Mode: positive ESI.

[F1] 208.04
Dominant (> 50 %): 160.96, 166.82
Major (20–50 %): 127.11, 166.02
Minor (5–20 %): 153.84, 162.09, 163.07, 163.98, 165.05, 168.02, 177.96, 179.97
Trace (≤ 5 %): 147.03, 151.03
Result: Reads as inorganic or metal-containing ion. This scan alone may not settle the call. Confidence 0.78. Elutes at 10.2 min.

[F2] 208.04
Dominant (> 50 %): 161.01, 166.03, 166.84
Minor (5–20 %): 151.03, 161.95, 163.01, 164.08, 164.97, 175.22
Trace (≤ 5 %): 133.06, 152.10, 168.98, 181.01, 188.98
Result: Reads as inorganic or metal-containing ion. This scan alone may not settle the call. Confidence 0.78. Elutes at 10.3 min.

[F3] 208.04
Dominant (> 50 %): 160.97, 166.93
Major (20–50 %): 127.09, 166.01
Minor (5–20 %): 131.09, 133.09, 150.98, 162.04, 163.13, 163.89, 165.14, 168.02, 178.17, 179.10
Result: Reads as inorganic or metal-containing ion. This scan alone may not settle the call. Confidence 0.78. Elutes at 10.3 min.

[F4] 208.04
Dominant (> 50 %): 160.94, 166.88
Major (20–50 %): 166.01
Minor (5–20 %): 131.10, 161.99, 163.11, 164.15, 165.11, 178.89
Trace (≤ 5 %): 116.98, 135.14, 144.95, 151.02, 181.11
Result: Reads as inorganic or metal-containing ion. This scan alone may not settle the call. Confidence 0.78. Elutes at 10.3 min.

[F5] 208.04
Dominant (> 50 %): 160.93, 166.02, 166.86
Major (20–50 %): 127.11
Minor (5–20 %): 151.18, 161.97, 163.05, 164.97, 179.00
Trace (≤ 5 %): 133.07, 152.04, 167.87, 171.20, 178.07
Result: Reads as inorganic or metal-containing ion. This scan alone may not settle the call. Confidence 0.77. Elutes at 10.3 min.

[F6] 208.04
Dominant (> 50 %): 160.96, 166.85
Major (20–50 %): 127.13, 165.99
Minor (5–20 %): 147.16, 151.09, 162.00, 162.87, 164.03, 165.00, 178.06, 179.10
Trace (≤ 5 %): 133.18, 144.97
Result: Reads as inorganic or metal-containing ion. This scan alone may not settle the call. Confidence 0.78. Elutes at 10.3 min.

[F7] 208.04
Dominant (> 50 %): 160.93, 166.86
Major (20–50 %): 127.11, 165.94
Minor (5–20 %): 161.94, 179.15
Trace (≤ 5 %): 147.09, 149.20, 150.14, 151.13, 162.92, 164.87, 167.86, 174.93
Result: Reads as inorganic or metal-containing ion. Confidence 0.80. Elutes at 10.4 min.

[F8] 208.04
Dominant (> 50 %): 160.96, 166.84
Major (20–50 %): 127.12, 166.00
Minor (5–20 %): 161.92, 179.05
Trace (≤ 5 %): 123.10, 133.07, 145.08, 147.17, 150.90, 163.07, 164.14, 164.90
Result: Reads as inorganic or metal-containing ion. This scan alone may not settle the call. Confidence 0.78. Elutes at 10.4 min.

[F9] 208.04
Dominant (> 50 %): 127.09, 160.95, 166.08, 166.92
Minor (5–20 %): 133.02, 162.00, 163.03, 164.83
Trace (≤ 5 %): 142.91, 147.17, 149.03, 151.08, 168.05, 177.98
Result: Reads as inorganic or metal-containing ion. This scan alone may not settle the call. Confidence 0.78. Elutes at 10.4 min.

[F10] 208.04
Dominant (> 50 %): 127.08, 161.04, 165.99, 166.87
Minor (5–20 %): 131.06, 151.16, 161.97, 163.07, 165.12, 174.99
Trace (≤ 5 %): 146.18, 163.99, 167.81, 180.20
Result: Reads as inorganic or metal-containing ion. This scan alone may not settle the call. Confidence 0.78. Elutes at 10.5 min.

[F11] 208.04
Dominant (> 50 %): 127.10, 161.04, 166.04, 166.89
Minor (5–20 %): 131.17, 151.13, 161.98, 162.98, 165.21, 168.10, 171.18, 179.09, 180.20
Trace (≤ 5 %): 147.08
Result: Reads as inorganic or metal-containing ion. This scan alone may not settle the call. Confidence 0.78. Elutes at 10.5 min.

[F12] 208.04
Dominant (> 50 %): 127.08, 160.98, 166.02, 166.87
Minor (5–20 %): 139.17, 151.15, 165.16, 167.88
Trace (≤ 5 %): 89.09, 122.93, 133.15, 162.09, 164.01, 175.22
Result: Reads as inorganic or metal-containing ion. This scan alone may not settle the call. Confidence 0.78. Elutes at 10.5 min.

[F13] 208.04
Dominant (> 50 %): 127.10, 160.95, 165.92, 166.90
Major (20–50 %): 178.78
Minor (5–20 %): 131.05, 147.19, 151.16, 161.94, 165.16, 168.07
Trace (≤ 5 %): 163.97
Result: Reads as inorganic or metal-containing ion. This scan alone may not settle the call. Confidence 0.78. Elutes at 10.5 min.

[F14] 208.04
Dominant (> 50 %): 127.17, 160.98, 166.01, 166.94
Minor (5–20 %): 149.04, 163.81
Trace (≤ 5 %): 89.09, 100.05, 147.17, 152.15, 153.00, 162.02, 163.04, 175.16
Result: Reads as inorganic or metal-containing ion. This scan alone may not settle the call. Confidence 0.78. Elutes at 10.5 min.

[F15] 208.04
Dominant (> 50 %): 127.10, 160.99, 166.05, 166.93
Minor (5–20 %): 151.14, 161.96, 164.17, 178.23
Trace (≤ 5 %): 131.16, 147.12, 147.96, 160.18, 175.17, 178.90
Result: Reads as inorganic or metal-containing ion. This scan alone may not settle the call. Confidence 0.69. Elutes at 11.4 min.

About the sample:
Organism or sample type: Thalassiosira pseudonana
Instrument: Thermo Scientific LTQ FT Ultra
Preparation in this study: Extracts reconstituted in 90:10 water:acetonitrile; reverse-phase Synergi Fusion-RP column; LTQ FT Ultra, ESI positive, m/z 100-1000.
Extract: 90:10 water:acetonitrile
Method: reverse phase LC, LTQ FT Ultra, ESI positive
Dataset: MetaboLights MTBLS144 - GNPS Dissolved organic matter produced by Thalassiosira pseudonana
